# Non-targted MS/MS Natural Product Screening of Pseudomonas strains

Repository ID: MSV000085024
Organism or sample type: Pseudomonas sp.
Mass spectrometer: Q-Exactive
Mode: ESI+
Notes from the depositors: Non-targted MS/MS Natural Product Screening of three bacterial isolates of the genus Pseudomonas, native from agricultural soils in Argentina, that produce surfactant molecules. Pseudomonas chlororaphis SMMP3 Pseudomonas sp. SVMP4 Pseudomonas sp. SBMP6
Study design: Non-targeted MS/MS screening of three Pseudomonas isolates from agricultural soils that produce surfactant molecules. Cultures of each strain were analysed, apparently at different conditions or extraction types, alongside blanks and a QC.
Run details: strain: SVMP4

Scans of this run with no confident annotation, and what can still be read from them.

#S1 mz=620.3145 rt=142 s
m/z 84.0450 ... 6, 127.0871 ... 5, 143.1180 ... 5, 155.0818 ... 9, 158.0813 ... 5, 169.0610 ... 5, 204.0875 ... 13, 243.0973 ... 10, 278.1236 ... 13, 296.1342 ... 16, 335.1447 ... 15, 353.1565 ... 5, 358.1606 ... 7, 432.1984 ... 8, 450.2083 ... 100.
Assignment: Small ions: 169.0610 C7H9N2O3+, 155.0818 C7H11N2O2+, 127.0871 C6H11N2O+. Candidate ion formulas, none certain: C26H46N5O12+ (93% of fragment height).

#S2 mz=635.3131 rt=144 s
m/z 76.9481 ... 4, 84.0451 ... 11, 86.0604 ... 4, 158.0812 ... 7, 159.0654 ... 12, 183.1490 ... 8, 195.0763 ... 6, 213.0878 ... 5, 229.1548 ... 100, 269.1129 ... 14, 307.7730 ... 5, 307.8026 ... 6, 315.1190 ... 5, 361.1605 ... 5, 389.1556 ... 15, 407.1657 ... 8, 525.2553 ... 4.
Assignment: Small ions: 159.0654 C7H11O4+, 158.0812 C7H12NO3+.

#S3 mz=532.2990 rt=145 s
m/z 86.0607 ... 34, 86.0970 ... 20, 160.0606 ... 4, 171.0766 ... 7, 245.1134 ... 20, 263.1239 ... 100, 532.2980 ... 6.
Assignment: Small ions: 171.0766 C7H11N2O3+, 86.0970 C5H12N+, 86.0607 C4H8NO+. Possible markers: 86.0970 (leucine or isoleucine immonium).

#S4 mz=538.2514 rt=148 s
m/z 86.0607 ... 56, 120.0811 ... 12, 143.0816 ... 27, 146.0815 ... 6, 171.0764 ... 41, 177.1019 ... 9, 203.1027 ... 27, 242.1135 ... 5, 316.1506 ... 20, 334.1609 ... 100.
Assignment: Small ions: 171.0764 C7H11N2O3+, 143.0816 C6H11N2O2+, 120.0811 C8H10N+.

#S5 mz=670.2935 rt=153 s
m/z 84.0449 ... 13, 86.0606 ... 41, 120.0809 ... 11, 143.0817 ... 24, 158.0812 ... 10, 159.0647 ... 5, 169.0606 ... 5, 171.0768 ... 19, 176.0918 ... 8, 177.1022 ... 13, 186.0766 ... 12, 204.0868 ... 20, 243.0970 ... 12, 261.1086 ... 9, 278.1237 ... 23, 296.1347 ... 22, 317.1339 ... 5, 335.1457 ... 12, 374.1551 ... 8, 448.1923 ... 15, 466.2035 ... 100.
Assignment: Small ions: 171.0768 C7H11N2O3+, 143.0817 C6H11N2O2+, 86.0606 C4H8NO+. Candidate ion formulas, none certain: C29H44N5O13+ (94% of fragment height).

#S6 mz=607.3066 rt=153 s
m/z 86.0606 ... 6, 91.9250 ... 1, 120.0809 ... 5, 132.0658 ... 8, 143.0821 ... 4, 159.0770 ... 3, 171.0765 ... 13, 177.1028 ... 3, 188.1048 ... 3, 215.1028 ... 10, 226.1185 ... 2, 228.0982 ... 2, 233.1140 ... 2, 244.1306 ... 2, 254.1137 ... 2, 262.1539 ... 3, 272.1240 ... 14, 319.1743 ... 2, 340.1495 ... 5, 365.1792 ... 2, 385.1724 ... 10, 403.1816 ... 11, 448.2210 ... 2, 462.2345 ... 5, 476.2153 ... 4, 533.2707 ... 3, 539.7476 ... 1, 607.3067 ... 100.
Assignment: Small ions: 171.0765 C7H11N2O3+, 132.0658 C5H10NO3+, 86.0606 C4H8NO+.

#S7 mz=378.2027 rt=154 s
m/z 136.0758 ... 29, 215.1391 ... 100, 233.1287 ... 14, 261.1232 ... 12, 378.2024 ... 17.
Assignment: Assigned ions: 261.1232 C14H17N2O3+, 233.1287 C13H17N2O2+, 215.1391 C10H19N2O3+, 136.0758 C8H10NO+. [M+H]+ of C19H27N3O5; probably Tyr-Pro-Val, CC(C)C(NC(=O)C1CCCN1C(=O)C(N)Cc1ccc(O)cc1)C(=O)O or a near isomer. Class: Carboxylic acids and derivatives. Estimated probability 0.73.
Candidates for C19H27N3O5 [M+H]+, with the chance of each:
- Tyr-Pro-Val, CC(C)C(NC(=O)C1CCCN1C(=O)C(N)Cc1ccc(O)cc1)C(=O)O: 73%
- none of these: 27%

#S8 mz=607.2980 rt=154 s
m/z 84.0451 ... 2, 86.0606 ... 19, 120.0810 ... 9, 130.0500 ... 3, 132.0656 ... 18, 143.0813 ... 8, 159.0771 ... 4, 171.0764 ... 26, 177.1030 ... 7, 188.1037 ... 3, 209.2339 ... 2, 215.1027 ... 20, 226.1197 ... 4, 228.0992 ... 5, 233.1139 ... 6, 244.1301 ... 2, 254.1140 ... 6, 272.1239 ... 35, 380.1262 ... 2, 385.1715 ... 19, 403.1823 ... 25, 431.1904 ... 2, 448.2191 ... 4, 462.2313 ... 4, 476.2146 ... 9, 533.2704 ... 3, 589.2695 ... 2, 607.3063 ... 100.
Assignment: Small ions: 171.0764 C7H11N2O3+, 132.0656 C5H10NO3+, 86.0606 C4H8NO+. Candidate ion formulas, none certain: C29H43N4O10+ (100% of fragment height).

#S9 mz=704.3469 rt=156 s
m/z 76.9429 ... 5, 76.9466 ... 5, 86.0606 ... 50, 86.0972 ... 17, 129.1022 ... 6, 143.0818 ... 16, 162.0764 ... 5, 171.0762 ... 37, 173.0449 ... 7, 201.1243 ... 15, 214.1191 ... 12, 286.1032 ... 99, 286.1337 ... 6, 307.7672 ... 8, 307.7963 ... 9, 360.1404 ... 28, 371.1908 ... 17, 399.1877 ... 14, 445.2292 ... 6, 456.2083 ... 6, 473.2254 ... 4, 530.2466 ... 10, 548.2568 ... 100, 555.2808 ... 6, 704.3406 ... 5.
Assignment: Small ions: 171.0762 C7H11N2O3+, 143.0818 C6H11N2O2+, 86.0606 C4H8NO+.

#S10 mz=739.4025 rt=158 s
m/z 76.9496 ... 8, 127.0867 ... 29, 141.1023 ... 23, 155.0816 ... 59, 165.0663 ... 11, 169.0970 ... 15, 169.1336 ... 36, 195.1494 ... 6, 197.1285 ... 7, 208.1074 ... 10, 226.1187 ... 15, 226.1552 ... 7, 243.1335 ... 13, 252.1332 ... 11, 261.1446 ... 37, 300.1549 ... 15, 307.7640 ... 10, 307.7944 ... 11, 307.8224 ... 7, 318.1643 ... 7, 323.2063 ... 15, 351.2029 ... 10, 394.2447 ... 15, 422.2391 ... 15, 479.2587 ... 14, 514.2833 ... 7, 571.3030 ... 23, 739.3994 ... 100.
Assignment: Small ions: 169.1336 C9H17N2O+, 155.0816 C7H11N2O2+, 127.0867 C6H11N2O+.

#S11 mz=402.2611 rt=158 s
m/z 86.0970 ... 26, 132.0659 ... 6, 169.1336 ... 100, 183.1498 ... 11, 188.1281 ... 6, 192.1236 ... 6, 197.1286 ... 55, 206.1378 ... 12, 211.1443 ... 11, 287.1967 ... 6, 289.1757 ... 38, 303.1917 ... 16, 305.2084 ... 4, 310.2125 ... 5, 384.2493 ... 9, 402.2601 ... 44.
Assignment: Main product ions: 289.1757 C13H25N2O5+, 197.1286 C10H17N2O2+, 169.1336 C9H17N2O+. Tentative composition C19H36N3O6+. Estimated probability 0.55.

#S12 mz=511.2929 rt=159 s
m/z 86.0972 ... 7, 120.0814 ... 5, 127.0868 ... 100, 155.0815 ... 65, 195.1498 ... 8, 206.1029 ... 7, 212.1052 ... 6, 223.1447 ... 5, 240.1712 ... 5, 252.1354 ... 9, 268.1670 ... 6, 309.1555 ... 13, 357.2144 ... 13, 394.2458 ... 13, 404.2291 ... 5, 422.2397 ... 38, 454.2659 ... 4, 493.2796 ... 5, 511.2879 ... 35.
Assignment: Small ions: 155.0815 C7H11N2O2+, 127.0868 C6H11N2O+, 120.0814 C8H10N+.

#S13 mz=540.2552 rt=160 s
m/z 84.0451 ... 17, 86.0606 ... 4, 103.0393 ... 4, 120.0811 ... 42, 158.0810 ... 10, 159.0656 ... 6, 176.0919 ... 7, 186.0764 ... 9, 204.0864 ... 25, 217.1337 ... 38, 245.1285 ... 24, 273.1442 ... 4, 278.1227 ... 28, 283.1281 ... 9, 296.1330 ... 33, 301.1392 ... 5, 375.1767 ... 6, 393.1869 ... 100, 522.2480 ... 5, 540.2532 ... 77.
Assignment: Small ions: 159.0656 C7H11O4+, 158.0810 C7H12NO3+, 120.0811 C8H10N+. Possible markers: 120.0811 (phenylalanine immonium).

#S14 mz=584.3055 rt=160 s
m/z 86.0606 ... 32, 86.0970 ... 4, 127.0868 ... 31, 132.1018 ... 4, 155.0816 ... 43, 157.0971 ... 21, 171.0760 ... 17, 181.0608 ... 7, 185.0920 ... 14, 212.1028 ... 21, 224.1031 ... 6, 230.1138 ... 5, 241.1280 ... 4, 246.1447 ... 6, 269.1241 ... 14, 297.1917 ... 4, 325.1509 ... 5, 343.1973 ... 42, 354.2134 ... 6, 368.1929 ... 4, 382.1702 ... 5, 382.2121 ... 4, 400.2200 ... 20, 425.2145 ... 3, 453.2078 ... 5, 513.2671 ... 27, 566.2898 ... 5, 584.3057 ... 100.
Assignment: Small ions: 155.0816 C7H11N2O2+, 127.0868 C6H11N2O+, 86.0606 C4H8NO+.

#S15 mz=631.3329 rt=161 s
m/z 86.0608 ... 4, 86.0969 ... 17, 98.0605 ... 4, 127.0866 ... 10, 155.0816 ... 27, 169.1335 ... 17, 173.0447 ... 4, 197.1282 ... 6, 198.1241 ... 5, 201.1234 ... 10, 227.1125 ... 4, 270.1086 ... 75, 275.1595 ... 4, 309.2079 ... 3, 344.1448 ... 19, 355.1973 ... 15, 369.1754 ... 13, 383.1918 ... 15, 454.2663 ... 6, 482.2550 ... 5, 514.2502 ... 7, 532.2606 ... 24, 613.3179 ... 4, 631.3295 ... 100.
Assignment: Small ions: 169.1335 C9H17N2O+, 155.0816 C7H11N2O2+, 86.0969 C5H12N+. Possible markers: 86.0969 (leucine or isoleucine immonium).
